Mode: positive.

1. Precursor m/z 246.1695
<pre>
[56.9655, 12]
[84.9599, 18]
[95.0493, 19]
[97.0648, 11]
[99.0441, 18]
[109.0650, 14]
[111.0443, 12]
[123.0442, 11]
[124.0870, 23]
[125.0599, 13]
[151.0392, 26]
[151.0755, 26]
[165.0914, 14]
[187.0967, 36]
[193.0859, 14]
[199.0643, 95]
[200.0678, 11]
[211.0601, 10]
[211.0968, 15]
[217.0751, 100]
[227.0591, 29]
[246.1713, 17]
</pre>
C12H24NO4+; most likely C12H24NO4 as [M]+. No structure assigned. Some main peaks are unassigned, so the spectrum may be mixed. Observed at 1.1 min.

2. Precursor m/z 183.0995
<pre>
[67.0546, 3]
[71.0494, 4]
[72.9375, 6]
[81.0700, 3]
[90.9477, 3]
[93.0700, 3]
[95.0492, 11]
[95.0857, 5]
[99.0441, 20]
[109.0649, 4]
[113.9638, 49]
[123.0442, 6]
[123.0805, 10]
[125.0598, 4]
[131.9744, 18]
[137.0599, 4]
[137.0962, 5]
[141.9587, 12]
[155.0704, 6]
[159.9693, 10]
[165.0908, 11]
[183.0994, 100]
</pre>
Tentative composition C6H11N6O+. A better scan would help confirm this. Observed at 1.1 min.

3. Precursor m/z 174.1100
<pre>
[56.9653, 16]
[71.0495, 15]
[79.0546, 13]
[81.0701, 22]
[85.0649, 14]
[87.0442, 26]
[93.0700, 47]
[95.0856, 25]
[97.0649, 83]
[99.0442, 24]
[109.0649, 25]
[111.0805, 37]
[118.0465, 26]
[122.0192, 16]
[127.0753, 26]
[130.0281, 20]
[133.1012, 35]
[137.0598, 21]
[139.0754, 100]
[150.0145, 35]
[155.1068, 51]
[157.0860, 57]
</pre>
Losses from the precursor: C4H8 to 118.0465. No confident formula. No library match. Observed at 1.1 min.

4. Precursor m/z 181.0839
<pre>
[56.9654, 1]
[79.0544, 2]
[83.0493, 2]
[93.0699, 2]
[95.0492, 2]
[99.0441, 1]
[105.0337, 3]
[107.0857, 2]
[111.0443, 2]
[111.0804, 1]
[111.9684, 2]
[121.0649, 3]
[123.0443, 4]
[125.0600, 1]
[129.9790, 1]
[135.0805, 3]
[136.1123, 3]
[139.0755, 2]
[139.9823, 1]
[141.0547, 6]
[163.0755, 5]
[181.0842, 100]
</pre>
Tentative composition C8H14NaO3+. Observed at 1.2 min.

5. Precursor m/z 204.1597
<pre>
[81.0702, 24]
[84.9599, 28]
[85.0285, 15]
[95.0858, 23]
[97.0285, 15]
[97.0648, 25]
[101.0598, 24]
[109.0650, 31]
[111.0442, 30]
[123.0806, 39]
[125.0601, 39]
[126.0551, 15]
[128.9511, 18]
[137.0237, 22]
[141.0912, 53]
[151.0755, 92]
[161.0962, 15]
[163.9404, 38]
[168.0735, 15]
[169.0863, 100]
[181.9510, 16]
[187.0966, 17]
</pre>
Tentative composition C10H22NO3+. Some main peaks are unassigned, so the spectrum may be mixed. Observed at 1.2 min.

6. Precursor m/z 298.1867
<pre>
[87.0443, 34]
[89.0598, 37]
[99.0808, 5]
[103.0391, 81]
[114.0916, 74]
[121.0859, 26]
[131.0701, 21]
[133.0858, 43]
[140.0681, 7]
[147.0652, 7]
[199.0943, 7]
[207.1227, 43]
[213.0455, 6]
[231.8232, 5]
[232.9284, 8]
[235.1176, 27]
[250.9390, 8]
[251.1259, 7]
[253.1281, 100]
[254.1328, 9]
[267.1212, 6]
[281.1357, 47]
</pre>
Ion formula C12H28NO7+; adduct and structure open. A better scan would help confirm this. Observed at 1.2 min.
Annotated peaks: 87.0443: C4H7O2+; 89.0598: C4H9O2+; 99.0808: C6H11O+ (loss of C6H17NO6); 103.0391: C4H7O3+ (loss of C8H21NO4); 121.0859: C5H13O3+ (loss of C7H15NO4); 131.0701: C6H11O3+ (loss of C6H17NO4); 133.0858: C6H13O3+ (loss of C6H15NO4); 147.0652: C6H11O4+ (loss of C6H17NO3); 207.1227: C9H19O5+ (loss of C3H9NO2); 235.1176: C10H19O6+ (loss of C2H9NO); 253.1281: C10H21O7+ (loss of C2H7N)

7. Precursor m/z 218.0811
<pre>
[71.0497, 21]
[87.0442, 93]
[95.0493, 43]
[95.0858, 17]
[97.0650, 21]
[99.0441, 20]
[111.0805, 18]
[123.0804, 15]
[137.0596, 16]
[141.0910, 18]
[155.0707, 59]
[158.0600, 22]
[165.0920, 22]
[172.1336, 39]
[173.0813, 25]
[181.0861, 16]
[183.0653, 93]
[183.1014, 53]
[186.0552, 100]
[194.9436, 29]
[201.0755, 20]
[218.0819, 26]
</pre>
C12H12NO3+; most likely C12H11NO3 as [M+H]+. No structure assigned. Observed at 1.2 min.

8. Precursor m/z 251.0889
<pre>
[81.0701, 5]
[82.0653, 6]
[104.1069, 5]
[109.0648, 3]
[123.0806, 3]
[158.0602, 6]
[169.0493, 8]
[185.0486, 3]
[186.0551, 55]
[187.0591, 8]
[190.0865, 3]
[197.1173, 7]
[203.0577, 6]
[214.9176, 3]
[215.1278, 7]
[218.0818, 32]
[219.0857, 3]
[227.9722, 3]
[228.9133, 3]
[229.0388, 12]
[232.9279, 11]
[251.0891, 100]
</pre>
Tentative composition C11H16NaO5+. A better scan would help confirm this. Observed at 1.2 min.

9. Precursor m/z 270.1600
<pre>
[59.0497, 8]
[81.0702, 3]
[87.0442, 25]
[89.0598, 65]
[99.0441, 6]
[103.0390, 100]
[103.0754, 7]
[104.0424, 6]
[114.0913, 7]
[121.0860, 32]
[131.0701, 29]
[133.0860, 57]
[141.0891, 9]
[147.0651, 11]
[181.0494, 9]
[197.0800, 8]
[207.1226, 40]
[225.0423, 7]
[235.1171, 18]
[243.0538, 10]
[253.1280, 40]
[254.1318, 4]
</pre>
Small ions: 121.0860 C5H13O3+, 89.0598 C4H9O2+, 59.0497 C3H7O+. Commonly read as 89.0598 (polyethylene glycol unit), though other structures fit. No confident formula. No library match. Observed at 1.2 min.

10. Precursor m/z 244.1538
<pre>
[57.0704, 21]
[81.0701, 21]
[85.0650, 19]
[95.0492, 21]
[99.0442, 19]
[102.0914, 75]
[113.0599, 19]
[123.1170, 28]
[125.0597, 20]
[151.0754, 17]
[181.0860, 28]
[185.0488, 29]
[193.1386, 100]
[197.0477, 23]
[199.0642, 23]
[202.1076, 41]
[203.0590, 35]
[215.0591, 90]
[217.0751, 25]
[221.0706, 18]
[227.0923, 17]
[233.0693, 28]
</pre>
Ion formula C12H22NO4+; adduct and structure open. A better scan would help confirm this. Observed at 1.2 min.
Annotated peaks: 57.0704: C4H9+ (loss of C8H13NO4); 81.0701: C6H9+ (loss of C6H13NO4); 85.0650: C5H9O+ (loss of C7H13NO3); 95.0492: C6H7O+ (loss of C6H15NO3); 99.0442: C5H7O2+ (loss of C7H15NO2); 113.0599: C6H9O2+ (loss of C6H13NO2); 123.1170: C9H15+ (loss of C3H7NO4); 125.0597: C7H9O2+ (loss of C5H13NO2); 151.0754: C9H11O2+ (loss of C3H11NO2); 181.0860: C10H13O3+ (loss of C2H9NO); 202.1076: C9H16NO4+ (loss of C3H6)

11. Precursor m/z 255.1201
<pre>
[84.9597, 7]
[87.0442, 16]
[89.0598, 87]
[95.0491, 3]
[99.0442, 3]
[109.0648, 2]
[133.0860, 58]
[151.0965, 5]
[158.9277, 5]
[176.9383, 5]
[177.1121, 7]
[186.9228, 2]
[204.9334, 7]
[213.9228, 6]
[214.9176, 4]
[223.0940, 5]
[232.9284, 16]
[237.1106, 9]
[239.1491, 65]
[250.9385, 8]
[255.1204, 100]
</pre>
C11H20NaO5+; most likely C11H20O5 as [M+Na]+. No structure assigned. A better scan would help confirm this. Observed at 1.2 min.
Annotated peaks: 87.0442: C4H7O2+ (loss of C7H13NaO3); 89.0598: C4H9O2+ (loss of C7H11NaO3); 133.0860: C6H13O3+ (loss of C5H7NaO2); 151.0965: C6H15O4+ (loss of C5H5NaO); 177.1121: C8H17O4+ (loss of C3H3NaO); 223.0940: C10H16NaO4+ (loss of CH4O); 237.1106: C11H18NaO4+ (loss of H2O); 255.1204: precursor

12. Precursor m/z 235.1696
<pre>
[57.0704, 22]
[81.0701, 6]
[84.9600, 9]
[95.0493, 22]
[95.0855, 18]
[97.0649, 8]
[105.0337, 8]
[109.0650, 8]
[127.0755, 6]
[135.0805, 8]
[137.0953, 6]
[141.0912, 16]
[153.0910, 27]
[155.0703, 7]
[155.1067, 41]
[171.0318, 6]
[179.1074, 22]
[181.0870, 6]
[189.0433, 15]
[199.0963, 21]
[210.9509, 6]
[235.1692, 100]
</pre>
C15H23O2+; most likely C15H22O2 as [M+H]+. No structure assigned. Observed at 1.2 min.
Annotated peaks: 57.0704: C4H9+ (loss of C11H14O2); 81.0701: C6H9+ (loss of C9H14O2); 95.0493: C6H7O+ (loss of C9H16O); 95.0855: C7H11+ (loss of C8H12O2); 97.0649: C6H9O+ (loss of C9H14O); 105.0337: C7H5O+ (loss of C8H18O); 109.0650: C7H9O+ (loss of C8H14O); 127.0755: C7H11O2+ (loss of C8H12); 135.0805: C9H11O+ (loss of C6H12O); 137.0953: C9H13O+ (loss of C6H10O); 141.0912: C8H13O2+ (loss of C7H10); 153.0910: C9H13O2+ (loss of C6H10); 155.1067: C9H15O2+ (loss of C6H8); 179.1074: C11H15O2+ (loss of C4H8); 235.1692: precursor

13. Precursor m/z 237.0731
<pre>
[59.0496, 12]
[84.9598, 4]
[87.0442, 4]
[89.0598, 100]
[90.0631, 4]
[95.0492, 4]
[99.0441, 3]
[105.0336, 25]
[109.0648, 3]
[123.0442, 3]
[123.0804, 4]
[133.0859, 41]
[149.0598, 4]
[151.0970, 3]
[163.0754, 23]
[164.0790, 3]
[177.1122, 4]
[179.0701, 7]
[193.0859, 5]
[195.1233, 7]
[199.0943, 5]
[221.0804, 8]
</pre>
Tentative composition C10H14NaO5+. Observed at 1.2 min.
Annotated peaks: 59.0496: C3H7O+ (loss of C7H7NaO4); 89.0598: C4H9O2+ (loss of C6H5NaO3); 95.0492: C6H7O+ (loss of C4H7NaO4); 105.0336: C7H5O+ (loss of C3H9NaO4); 133.0859: C6H13O3+ (loss of C4HNaO2); 149.0598: C9H9O2+ (loss of CH5NaO3); 163.0754: C10H11O2+ (loss of H3NaO3); 179.0701: C10H11O3+ (loss of H3NaO2)

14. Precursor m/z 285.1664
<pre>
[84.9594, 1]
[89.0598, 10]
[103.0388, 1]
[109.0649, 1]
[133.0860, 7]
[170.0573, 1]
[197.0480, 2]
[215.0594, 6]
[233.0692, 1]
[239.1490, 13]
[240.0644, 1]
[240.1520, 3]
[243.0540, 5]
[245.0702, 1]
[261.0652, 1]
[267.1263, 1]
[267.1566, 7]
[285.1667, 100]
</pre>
Losses from the precursor: H2O to 267.1566. Candidate ion formulas, none certain: C10H25N2O7+ (score 0.63, explains 53%). Top candidate: [M+H]+ of C10H24N2O7. If C10H25N2O7+: main product ions: 267.1566 C10H23N2O6+, 133.0860 C6H13O3+, 109.0649 C7H9O+, 103.0388 C4H7O3+, 89.0598 C4H9O2+. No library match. Observed at 1.2 min.

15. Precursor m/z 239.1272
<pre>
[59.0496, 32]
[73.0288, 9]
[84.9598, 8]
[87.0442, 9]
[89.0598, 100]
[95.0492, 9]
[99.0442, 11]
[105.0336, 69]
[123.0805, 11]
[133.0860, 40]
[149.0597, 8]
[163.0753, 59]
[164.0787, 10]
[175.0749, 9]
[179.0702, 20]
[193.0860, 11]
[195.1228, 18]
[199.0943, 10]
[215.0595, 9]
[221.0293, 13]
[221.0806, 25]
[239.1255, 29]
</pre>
C13H19O4+; most likely C13H18O4 as [M+H]+. No structure assigned. Observed at 1.3 min.
Annotated peaks: 59.0496: C3H7O+ (loss of C10H12O3); 73.0288: C3H5O2+ (loss of C10H14O2); 87.0442: C4H7O2+ (loss of C9H12O2); 89.0598: C4H9O2+ (loss of C9H10O2); 95.0492: C6H7O+ (loss of C7H12O3); 99.0442: C5H7O2+ (loss of C8H12O2); 105.0336: C7H5O+ (loss of C6H14O3); 133.0860: C6H13O3+ (loss of C7H6O); 149.0597: C9H9O2+ (loss of C4H10O2); 163.0753: C10H11O2+ (loss of C3H8O2); 175.0749: C11H11O2+ (loss of C2H8O2); 179.0702: C10H11O3+ (loss of C3H8O); 193.0860: C11H13O3+ (loss of C2H6O); 239.1255: precursor

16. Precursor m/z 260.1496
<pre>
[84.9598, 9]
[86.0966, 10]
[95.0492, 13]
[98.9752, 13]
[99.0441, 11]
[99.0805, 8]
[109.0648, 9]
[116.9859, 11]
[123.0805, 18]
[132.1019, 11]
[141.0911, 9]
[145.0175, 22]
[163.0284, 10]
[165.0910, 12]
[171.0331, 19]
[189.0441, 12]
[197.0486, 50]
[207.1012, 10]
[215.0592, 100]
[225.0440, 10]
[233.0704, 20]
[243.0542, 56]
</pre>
Tentative composition C12H22NO5+. A better scan would help confirm this. Some main peaks are unassigned, so the spectrum may be mixed. Observed at 1.3 min.

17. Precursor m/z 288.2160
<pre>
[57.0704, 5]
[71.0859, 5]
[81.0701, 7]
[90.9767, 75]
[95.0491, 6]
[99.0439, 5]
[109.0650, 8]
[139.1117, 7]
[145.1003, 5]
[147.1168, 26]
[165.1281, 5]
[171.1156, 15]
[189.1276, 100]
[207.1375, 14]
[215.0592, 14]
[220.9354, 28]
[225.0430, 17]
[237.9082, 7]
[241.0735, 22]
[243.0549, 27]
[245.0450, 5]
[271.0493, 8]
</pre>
Tentative composition C15H30NO4+. A better scan would help confirm this. Some main peaks are unassigned, so the spectrum may be mixed. Observed at 1.3 min.

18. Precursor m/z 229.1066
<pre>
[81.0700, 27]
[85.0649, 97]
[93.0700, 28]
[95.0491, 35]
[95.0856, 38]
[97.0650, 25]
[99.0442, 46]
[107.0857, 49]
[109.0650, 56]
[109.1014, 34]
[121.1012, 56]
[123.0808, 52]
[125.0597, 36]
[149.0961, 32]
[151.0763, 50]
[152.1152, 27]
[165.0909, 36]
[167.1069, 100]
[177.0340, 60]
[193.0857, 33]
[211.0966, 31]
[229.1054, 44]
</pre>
C11H17O5+; most likely C11H16O5 as [M+H]+. No structure assigned. A better scan would help confirm this. Observed at 1.3 min.
Annotated peaks: 81.0700: C6H9+ (loss of C5H8O5); 85.0649: C5H9O+ (loss of C6H8O4); 93.0700: C7H9+ (loss of C4H8O5); 95.0491: C6H7O+ (loss of C5H10O4); 95.0856: C7H11+ (loss of C4H6O5); 97.0650: C6H9O+ (loss of C5H8O4); 99.0442: C5H7O2+ (loss of C6H10O3); 107.0857: C8H11+ (loss of C3H6O5); 109.0650: C7H9O+ (loss of C4H8O4); 109.1014: C8H13+ (loss of C3H4O5); 121.1012: C9H13+ (loss of C2H4O5); 125.0597: C7H9O2+ (loss of C4H8O3); 149.0961: C10H13O+ (loss of CH4O4); 151.0763: C9H11O2+ (loss of C2H6O3); 165.0909: C10H13O2+ (loss of CH2O2 + H2O); 167.1069: C10H15O2+ (loss of CH2O3); 193.0857: C11H13O3+ (loss of 2 H2O); 211.0966: C11H15O4+ (loss of H2O); 229.1054: precursor

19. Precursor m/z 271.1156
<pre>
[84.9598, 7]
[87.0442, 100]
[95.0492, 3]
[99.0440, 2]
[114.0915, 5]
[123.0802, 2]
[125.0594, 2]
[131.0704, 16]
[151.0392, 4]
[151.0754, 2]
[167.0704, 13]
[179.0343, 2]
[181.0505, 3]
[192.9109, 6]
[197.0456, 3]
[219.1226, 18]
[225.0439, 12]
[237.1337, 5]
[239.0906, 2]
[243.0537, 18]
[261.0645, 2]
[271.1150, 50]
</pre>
Tentative composition C11H20NaO6+. Observed at 1.3 min.
Annotated peaks: 87.0442: C4H7O2+ (loss of C7H13NaO4); 131.0704: C6H11O3+ (loss of C5H9NaO3); 151.0392: C8H7O3+ (loss of C3H13NaO3); 167.0704: C9H11O3+ (loss of C2H9NaO3); 219.1226: C10H19O5+ (loss of CHNaO); 271.1150: precursor

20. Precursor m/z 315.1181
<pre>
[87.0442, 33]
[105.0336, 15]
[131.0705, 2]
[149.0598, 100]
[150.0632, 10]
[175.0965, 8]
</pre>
Candidate ion formulas, none certain: C13H19N2O7+ (score 0.57, explains 90%). Top candidate: [M+H]+ of C13H18N2O7. If C13H19N2O7+: fragments: 175.0965 C8H15O4+, 149.0598 C9H9O2+, 105.0336 C7H5O+, 87.0442 C4H7O2+. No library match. Observed at 1.3 min.

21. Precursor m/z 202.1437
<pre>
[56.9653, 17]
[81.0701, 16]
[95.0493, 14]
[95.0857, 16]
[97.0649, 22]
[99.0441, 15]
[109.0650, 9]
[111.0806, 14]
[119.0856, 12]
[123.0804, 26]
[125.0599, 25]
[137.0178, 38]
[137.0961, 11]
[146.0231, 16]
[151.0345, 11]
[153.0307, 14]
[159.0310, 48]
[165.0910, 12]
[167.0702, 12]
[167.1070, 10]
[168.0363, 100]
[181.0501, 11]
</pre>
C10H20NO3+; most likely C10H16O3 as [M+NH4]+. No structure assigned. Some main peaks are unassigned, so the spectrum may be mixed. Observed at 1.3 min.

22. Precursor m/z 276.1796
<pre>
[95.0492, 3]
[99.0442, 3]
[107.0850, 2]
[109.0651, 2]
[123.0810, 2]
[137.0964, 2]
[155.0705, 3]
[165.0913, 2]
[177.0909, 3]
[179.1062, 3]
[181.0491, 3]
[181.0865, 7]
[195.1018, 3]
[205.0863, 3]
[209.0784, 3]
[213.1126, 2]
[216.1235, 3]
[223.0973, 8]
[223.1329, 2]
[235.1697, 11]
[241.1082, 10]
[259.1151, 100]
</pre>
Tentative composition C13H26NO5+. Another ion of the same compound would help confirm this. Some main peaks are unassigned, so the spectrum may be mixed. Observed at 1.3 min.

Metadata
Source: Homo sapiens
MS platform: Q Exactive
Study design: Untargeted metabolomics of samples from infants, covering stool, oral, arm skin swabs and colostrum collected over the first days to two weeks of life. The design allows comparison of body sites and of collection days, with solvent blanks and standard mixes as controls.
Material: arm skin swab
Method: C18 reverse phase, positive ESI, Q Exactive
Time: day 3
Extract: ethanol-water (9:1)
